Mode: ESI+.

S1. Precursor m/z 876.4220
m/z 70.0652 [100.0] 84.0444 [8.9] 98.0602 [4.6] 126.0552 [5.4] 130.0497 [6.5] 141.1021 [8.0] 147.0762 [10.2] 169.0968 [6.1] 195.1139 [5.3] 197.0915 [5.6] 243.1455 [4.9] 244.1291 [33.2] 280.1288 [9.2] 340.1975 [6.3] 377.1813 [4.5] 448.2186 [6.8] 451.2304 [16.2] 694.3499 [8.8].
Fragments with one fitting formula: 147.0762 C5H11N2O3+, 141.1021 C7H13N2O+, 130.0497 C5H8NO3+, 126.0552 C6H8NO2+, 84.0444 C4H6NO+, 70.0652 C4H8N+. Observed at 3.3 min.

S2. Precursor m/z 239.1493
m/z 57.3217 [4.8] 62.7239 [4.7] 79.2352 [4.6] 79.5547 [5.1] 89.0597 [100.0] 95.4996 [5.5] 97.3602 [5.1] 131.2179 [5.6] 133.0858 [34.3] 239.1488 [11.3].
[M+H]+ of C10H22O6; best candidate, uncertain: pentaethylene glycol, OCCOCCOCCOCCOCCO. This scan alone may not settle the call. (p = 0.63). Observed at 3.3 min.
Peak formulas, by exact mass: m/z 89.0597 C4H9O2+; m/z 133.0858 C6H13O3+; m/z 239.1488 C10H23O6+ precursor
Ranked candidates for C10H22O6 [M+H]+: pentaethylene glycol, OCCOCCOCCOCCOCCO, p=0.63; 4-[2-[2-(2-hydroxyethoxy)ethoxy]ethoxy]butane-1,3-diol, OCCOCCOCCOCC(O)CCO, p=0.03; something else, p=0.34

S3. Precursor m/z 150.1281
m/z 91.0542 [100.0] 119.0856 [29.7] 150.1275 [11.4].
Ion formula C10H16N+; adduct and structure open. Likely class: Benzene and substituted derivatives. (p = 1.00). Observed at 3.3 min.
Peak formulas, by exact mass: m/z 91.0542 C7H7+ loss of C3H9N; m/z 119.0856 C9H11+ loss of CH5N; m/z 150.1275 C10H16N+ precursor

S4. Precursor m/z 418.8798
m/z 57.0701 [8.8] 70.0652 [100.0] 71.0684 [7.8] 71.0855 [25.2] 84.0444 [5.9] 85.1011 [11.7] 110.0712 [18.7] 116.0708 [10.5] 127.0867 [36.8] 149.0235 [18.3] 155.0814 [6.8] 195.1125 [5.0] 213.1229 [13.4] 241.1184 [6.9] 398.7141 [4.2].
Fragments with one fitting formula: 155.0814 C7H11N2O2+, 127.0867 C6H11N2O+, 116.0708 C5H10NO2+, 110.0712 C5H8N3+, 85.1011 C6H13+, 84.0444 C4H6NO+, 71.0855 C5H11+, 70.0652 C4H8N+, 57.0701 C4H9+. Observed at 3.3 min.

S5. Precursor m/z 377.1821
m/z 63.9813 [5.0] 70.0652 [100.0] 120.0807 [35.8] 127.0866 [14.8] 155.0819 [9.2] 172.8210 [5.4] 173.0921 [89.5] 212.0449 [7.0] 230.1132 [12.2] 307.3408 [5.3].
Ranked ion formulas (unconfirmed): C18H25N4O5+ (79% of fragment height). The first would be C18H24N4O5 as [M+H]+. Assuming C18H25N4O5+: fragments: 230.1132 C9H16N3O4+, 173.0921 C7H13N2O3+, 155.0819 C7H11N2O2+, 127.0866 C6H11N2O+, 120.0807 C8H10N+, 70.0652 C4H8N+. Observed at 3.3 min.

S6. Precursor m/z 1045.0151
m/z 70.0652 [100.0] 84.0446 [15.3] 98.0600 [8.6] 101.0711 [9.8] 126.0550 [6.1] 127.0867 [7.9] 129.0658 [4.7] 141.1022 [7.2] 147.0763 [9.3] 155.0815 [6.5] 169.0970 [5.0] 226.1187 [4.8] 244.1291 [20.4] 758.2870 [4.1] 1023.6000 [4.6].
Fragments with one fitting formula: 169.0970 C8H13N2O2+, 155.0815 C7H11N2O2+, 147.0763 C5H11N2O3+, 141.1022 C7H13N2O+, 127.0867 C6H11N2O+, 126.0550 C6H8NO2+, 101.0711 C4H9N2O+, 98.0600 C5H8NO+, 84.0446 C4H6NO+, 70.0652 C4H8N+. Observed at 3.4 min.

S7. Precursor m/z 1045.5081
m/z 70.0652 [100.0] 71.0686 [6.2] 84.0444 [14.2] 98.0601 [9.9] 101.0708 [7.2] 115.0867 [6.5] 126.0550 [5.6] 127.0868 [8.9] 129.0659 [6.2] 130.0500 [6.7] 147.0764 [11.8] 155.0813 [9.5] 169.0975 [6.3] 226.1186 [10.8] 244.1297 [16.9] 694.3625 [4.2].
Fragments with one fitting formula: 169.0975 C8H13N2O2+, 155.0813 C7H11N2O2+, 147.0764 C5H11N2O3+, 130.0500 C5H8NO3+, 129.0659 C5H9N2O2+, 127.0868 C6H11N2O+, 126.0550 C6H8NO2+, 115.0867 C5H11N2O+, 101.0708 C4H9N2O+, 98.0601 C5H8NO+, 84.0444 C4H6NO+, 70.0652 C4H8N+. Observed at 3.4 min.

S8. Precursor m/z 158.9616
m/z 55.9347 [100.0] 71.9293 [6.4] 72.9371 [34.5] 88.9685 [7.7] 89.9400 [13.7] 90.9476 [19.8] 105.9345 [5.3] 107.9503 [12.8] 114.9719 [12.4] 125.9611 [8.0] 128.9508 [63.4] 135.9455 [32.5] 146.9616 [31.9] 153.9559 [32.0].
Likely inorganic or metal-containing ion. (p = 0.80). Observed at 3.4 min.

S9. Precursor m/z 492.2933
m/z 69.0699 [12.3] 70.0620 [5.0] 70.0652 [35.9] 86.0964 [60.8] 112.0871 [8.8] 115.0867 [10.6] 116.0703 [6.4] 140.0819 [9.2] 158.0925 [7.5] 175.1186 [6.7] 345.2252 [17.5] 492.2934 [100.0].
Likely formula C23H37N7O5 ([M+H]+, ion C23H38N7O5+). Likely class: Polypeptides. This scan alone may not settle the call. (p = 0.92). Observed at 3.4 min.
Peak formulas, by exact mass: m/z 69.0699 C5H9+; m/z 70.0652 C4H8N+; m/z 86.0964 C5H12N+; m/z 112.0871 C5H10N3+; m/z 115.0867 C5H11N2O+; m/z 116.0703 C5H10NO2+; m/z 140.0819 C6H10N3O+; m/z 158.0925 C6H12N3O2+; m/z 175.1186 C6H15N4O2+; m/z 345.2252 C14H29N6O4+; m/z 492.2934 C23H38N7O5+ precursor
Ranked candidates for C23H37N7O5 [M+H]+: CCC(C)C(N)C(=O)NCC(=O)NC(CCCNC(=N)N)C(=O)NC(Cc1ccccc1)C(=O)O (in silico), p=0.15; something else, p=0.85

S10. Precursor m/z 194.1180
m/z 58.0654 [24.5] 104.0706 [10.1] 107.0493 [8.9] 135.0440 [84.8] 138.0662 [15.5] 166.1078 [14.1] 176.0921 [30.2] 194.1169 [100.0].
[M]+ of C11H16NO2; best candidate, uncertain: (4-carboxyphenyl)methyl-trimethylazanium, C[N+](C)(C)Cc1ccc(C(=O)O)cc1. (p = 0.54). Observed at 3.5 min.
Peak formulas, by exact mass: m/z 58.0654 C3H8N+; m/z 104.0706 C4H10NO2+ loss of C7H6; m/z 107.0493 C7H7O+ loss of C4H9NO; m/z 135.0440 C8H7O2+ loss of C3H9N; m/z 194.1169 C11H16NO2+ precursor
Ranked candidates for C11H16NO2 [M]+: (4-carboxyphenyl)methyl-trimethylazanium, C[N+](C)(C)Cc1ccc(C(=O)O)cc1, p=0.54; (3-carboxyphenyl)methyl-trimethylazanium, C[N+](C)(C)Cc1cccc(C(=O)O)c1, p=0.06; something else, p=0.40

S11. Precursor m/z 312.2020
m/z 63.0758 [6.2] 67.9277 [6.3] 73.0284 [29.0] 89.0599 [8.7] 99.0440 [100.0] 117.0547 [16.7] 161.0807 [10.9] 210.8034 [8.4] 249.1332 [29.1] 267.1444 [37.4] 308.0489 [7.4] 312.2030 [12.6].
Tentatively CCOC(=O)CCOCCOCCOCCOCCO or a related isomer (C13H26O7, [M+NH4]+). Likely class: Carboxylic acids and derivatives. (p = 0.51). Observed at 3.5 min.
Peak formulas, by exact mass: m/z 73.0284 C3H5O2+; m/z 89.0599 C4H9O2+; m/z 99.0440 C5H7O2+; m/z 117.0547 C5H9O3+; m/z 161.0807 C7H13O4+; m/z 249.1332 C11H21O6+ loss of C2H9NO; m/z 267.1444 C11H23O7+ loss of C2H7N; m/z 312.2030 C13H30NO7+ precursor
Ranked candidates for C13H26O7 [M+NH4]+: CCOC(=O)CCOCCOCCOCCOCCO, p=0.35; CCOCCOCCOCCOCCOCCC(=O)O, p=0.24; something else, p=0.41

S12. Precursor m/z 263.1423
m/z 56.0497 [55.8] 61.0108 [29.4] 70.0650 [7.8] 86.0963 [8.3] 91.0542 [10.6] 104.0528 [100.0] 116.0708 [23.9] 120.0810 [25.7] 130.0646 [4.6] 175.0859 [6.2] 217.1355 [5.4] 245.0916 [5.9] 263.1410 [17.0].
Likely formula C11H22N2O3S ([M+H]+, ion C11H23N2O3S+). Likely class: Carboxylic acids and derivatives. (p = 0.96). Observed at 3.5 min.
Peak formulas, by exact mass: m/z 56.0497 C3H6N+; m/z 61.0108 C2H5S+; m/z 70.0650 C4H8N+; m/z 86.0963 C5H12N+; m/z 91.0542 C7H7+; m/z 104.0528 C4H10NS+; m/z 116.0708 C5H10NO2+; m/z 120.0810 C8H10N+; m/z 130.0646 C9H8N+; m/z 263.1410 C11H23N2O3S+ precursor
Ranked candidates for C11H22N2O3S [M+H]+: methionylisoleucine, CCC(C)C(NC(=O)C(N)CCSC)C(=O)O, p=0.30; Met-Leu, CSCCC(N)C(=O)NC(CC(C)C)C(=O)O, p=0.17; something else, p=0.53

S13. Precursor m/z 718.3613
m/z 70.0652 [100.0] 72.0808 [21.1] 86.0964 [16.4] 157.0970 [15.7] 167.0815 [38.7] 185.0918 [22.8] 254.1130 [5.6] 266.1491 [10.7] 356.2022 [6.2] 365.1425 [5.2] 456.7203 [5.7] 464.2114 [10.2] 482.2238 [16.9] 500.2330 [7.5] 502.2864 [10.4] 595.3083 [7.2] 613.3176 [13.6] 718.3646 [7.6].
Likely formula C30H51N7O13 ([M+H]+, ion C30H52N7O13+). (p = 0.77). Observed at 3.6 min.
Peak formulas, by exact mass: m/z 70.0652 C4H8N+; m/z 72.0808 C4H10N+; m/z 86.0964 C5H12N+; m/z 157.0970 C7H13N2O2+; m/z 167.0815 C8H11N2O2+; m/z 185.0918 C8H13N2O3+; m/z 254.1130 C11H16N3O4+; m/z 266.1491 C13H20N3O3+; m/z 365.1425 C11H21N6O8+; m/z 613.3176 C27H45N6O10+; m/z 718.3646 C30H52N7O13+ precursor

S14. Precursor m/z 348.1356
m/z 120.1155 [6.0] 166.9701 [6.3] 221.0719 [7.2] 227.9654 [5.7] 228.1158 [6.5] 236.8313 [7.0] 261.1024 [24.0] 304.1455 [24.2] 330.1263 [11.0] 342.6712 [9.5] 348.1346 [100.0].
Likely formula C17H18FN3O4 ([M+H]+, ion C17H19FN3O4+). Likely class: Quinolines and derivatives. (p = 0.89). Observed at 3.6 min.
Peak formulas, by exact mass: m/z 304.1455 C16H19FN3O2+ loss of CO2; m/z 348.1346 C17H19FN3O4+ precursor
Ranked candidates for C17H18FN3O4 [M+H]+: Ofloxacin impurity e, CC1COc2c(N3CCNCC3)c(F)cc3c(=O)c(C(=O)O)cn1c23, p=0.42; CC1COc2c(N3CCNCC3)c(F)cn3c(=O)c(C(=O)O)cc1c23, p=0.09; O=C(O)c1cn(C2CC2)c2c(O)c(N3CCNCC3)c(F)cc2c1=O, p=0.04; CC1COc2c(F)c(N3CCNCC3)cc3c(=O)c(C(=O)O)cn1c23 (in silico), p=0.03; something else, p=0.42

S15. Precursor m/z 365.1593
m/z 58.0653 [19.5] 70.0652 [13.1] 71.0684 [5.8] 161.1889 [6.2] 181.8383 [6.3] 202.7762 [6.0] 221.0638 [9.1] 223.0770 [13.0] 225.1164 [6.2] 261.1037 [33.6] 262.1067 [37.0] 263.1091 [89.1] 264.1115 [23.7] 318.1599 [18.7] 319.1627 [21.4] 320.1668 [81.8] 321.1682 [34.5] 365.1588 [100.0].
Fragments with one fitting formula: 70.0652 C4H8N+, 58.0653 C3H8N+. Observed at 3.7 min.

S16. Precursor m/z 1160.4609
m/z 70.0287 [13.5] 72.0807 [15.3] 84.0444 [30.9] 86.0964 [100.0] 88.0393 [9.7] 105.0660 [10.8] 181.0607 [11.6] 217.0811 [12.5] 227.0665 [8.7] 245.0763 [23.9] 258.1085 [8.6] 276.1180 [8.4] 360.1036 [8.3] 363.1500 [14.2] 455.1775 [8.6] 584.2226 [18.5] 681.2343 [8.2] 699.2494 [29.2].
Fragments with one fitting formula: 105.0660 C3H9N2O2+, 88.0393 C3H6NO2+, 86.0964 C5H12N+, 84.0444 C4H6NO+, 72.0807 C4H10N+, 70.0287 C3H4NO+. Observed at 3.7 min.

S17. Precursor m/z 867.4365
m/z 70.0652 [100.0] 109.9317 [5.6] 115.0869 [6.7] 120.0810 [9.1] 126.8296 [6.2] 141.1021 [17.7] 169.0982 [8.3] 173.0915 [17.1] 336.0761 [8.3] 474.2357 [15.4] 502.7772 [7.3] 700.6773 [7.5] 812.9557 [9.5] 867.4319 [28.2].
Likely formula C41H58N10O11 ([M+H]+, ion C41H59N10O11+). This scan alone may not settle the call. (p = 0.80). Observed at 3.9 min.
Peak formulas, by exact mass: m/z 70.0652 C4H8N+; m/z 115.0869 C5H11N2O+; m/z 120.0810 C8H10N+; m/z 141.1021 C7H13N2O+; m/z 173.0915 C7H13N2O3+; m/z 867.4319 C41H59N10O11+ precursor

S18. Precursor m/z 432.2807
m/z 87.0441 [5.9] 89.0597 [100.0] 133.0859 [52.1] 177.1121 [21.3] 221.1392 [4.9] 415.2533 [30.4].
[M+NH4]+ of C18H38O10, probably Nonaethylene glycol, OCCOCCOCCOCCOCCOCCOCCOCCOCCO. Likely class: Organooxygen compounds. (p = 0.88). Observed at 3.9 min.
Peak formulas, by exact mass: m/z 87.0441 C4H7O2+; m/z 89.0597 C4H9O2+; m/z 133.0859 C6H13O3+; m/z 177.1121 C8H17O4+; m/z 221.1392 C10H21O5+; m/z 415.2533 C18H39O10+ loss of NH3
Ranked candidates for C18H38O10 [M+NH4]+: Nonaethylene glycol, OCCOCCOCCOCCOCCOCCOCCOCCOCCO, p=0.88; something else, p=0.12

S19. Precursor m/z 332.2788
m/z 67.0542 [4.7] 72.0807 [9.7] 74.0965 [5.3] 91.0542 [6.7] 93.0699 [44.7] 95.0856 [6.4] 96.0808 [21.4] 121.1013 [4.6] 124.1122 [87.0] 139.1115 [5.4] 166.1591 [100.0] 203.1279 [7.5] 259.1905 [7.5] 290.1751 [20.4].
Ion formula C18H38NO4+; adduct and structure open. This scan alone may not settle the call. (p = 0.91). Observed at 3.9 min.
Peak formulas, by exact mass: m/z 67.0542 C5H7+; m/z 91.0542 C7H7+; m/z 93.0699 C7H9+; m/z 95.0856 C7H11+; m/z 121.1013 C9H13+; m/z 139.1115 C9H15O+; m/z 166.1591 C11H20N+; m/z 203.1279 C10H19O4+; m/z 259.1905 C14H27O4+ loss of C4H11N

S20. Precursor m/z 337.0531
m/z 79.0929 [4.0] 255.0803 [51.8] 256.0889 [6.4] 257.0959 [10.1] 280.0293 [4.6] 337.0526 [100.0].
Tentative composition C19H13O4S+. (p = 0.51). Observed at 4.0 min.
Peak formulas, by exact mass: m/z 255.0803 C19H11O+ loss of H2O3S; m/z 256.0889 C19H12O+•; m/z 257.0959 C19H13O+ loss of SO3; m/z 337.0526 C19H13O4S+ precursor
Ranked candidates for C19H12O4S [M+H]+: O=S1(=O)OC2(c3ccccc3Oc3ccccc32)c2ccccc21, p=0.42; something else, p=0.58

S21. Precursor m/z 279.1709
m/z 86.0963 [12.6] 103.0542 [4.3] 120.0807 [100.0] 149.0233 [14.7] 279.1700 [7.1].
Tentatively H-Ile-Phe, CCC(C)C(N)C(=O)NC(Cc1ccccc1)C(=O)O or a related isomer (C15H22N2O3, [M+H]+). Likely class: Carboxylic acids and derivatives. (p = 0.64). Observed at 4.0 min.
Peak formulas, by exact mass: m/z 86.0963 C5H12N+; m/z 103.0542 C8H7+; m/z 120.0807 C8H10N+; m/z 149.0233 C8H5O3+; m/z 279.1700 C15H23N2O3+ precursor
Ranked candidates for C15H22N2O3 [M+H]+: H-Leu-Phe-OH, CC(C)CC(N)C(=O)NC(Cc1ccccc1)C(=O)O, p=0.12; H-Phe-Leu-OH, CC(C)CC(NC(=O)C(N)Cc1ccccc1)C(=O)O, p=0.06; H-Ile-Phe, CCC(C)C(N)C(=O)NC(Cc1ccccc1)C(=O)O, p=0.05; Phenylalanylisoleucine, CCC(C)C(NC(=O)C(N)Cc1ccccc1)C(=O)O, p=0.03; something else, p=0.74

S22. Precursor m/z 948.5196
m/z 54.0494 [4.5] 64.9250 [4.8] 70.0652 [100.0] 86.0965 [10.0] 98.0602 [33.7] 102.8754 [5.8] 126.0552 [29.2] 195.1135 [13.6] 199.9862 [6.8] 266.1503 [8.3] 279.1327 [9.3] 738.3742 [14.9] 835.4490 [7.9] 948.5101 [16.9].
Fragments with one fitting formula: 126.0552 C6H8NO2+, 98.0602 C5H8NO+, 86.0965 C5H12N+, 70.0652 C4H8N+. Observed at 4.0 min.

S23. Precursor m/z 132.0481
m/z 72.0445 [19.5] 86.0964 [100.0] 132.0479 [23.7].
Tentative composition C5H10NOS+. This scan alone may not settle the call. Some main peaks are unassigned, so the spectrum may be mixed. Observed at 4.0 min.

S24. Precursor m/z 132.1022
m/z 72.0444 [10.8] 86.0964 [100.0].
Tentatively Isoleucine, CCC(C)C(N)C(=O)O or a related isomer (C6H13NO2, [M+H]+). Likely class: Carboxylic acids and derivatives. (p = 0.53). Observed at 4.0 min.
Peak formulas, by exact mass: m/z 72.0444 C3H6NO+ loss of C3H8O; m/z 86.0964 C5H12N+ loss of CH2O2
Ranked candidates for C6H13NO2 [M+H]+: Isoleucine, CCC(C)C(N)C(=O)O, p=0.38; Leucine, CC(C)CC(N)C(=O)O, p=0.09; Norleucine, CCCCC(N)C(=O)O, p=0.03; something else, p=0.50

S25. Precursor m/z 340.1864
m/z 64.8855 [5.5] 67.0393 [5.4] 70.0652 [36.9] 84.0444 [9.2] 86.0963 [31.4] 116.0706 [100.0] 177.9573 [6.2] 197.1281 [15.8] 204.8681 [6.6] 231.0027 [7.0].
Tentatively CCC(C)C(NC(=O)C1CCC(=O)N1)C(=O)N1CCCC1C(=O)O or a related isomer (C16H25N3O5, [M+H]+). (p = 0.59). Observed at 4.2 min.
Peak formulas, by exact mass: m/z 70.0652 C4H8N+; m/z 84.0444 C4H6NO+; m/z 86.0963 C5H12N+; m/z 116.0706 C5H10NO2+; m/z 197.1281 C10H17N2O2+
Ranked candidates for C16H25N3O5 [M+H]+: CCC(C)C(NC(=O)C1CCC(=O)N1)C(=O)N1CCCC1C(=O)O, p=0.59; CC(C)CC(NC(=O)C1CCC(=O)N1)C(=O)N1CCCC1C(=O)O, p=0.11; something else, p=0.30

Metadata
Organism or sample type: Homo sapiens
Acquired on: Q Exactive
Clinical group: cystic fibrosis
Treatment: after Trikafta
Project: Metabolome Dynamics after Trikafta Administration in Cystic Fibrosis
